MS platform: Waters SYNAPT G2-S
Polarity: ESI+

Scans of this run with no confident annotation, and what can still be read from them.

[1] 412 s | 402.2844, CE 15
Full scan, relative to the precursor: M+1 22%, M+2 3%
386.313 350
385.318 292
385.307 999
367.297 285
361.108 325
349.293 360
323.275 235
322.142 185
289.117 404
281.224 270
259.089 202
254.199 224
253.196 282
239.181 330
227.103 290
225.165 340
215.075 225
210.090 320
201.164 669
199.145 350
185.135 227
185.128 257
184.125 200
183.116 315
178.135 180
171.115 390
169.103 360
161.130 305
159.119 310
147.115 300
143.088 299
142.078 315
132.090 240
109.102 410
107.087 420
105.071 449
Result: Best ion formula, uncertain: C21H40NO6+. This spectrum alone may not be enough to confirm it. Much of the strong signal is not assigned to this ion.

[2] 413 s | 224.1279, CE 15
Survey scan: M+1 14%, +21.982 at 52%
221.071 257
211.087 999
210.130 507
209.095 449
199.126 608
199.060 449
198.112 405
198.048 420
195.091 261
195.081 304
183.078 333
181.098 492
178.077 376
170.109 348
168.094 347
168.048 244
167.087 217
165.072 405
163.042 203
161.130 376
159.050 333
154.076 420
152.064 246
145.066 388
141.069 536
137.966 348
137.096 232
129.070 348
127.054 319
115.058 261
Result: Best ion formula, uncertain: C12H18NO3+. A better scan would help confirm this. Much of the strong signal is not assigned to this ion.

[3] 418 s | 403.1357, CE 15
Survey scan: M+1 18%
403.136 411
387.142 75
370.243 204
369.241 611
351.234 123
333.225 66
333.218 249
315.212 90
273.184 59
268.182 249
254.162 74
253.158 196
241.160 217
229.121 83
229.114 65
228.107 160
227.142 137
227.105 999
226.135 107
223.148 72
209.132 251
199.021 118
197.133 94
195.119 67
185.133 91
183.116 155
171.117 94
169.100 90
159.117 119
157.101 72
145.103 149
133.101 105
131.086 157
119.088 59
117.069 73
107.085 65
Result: Best ion formula, uncertain: C19H24NaO8+. (p = 0.65).
Peaks: 107.085 C8H11+; 131.086 C10H11+; 133.101 C10H13+; 157.101 C12H13+; 159.117 C12H15+; 171.117 C13H15+; 185.133 C14H17+; 197.133 C15H17+; 199.021 C6H8NaO6+; 227.105 C13H16NaO2+; 241.160 C17H21O+; 403.136 C19H24NaO8+ precursor
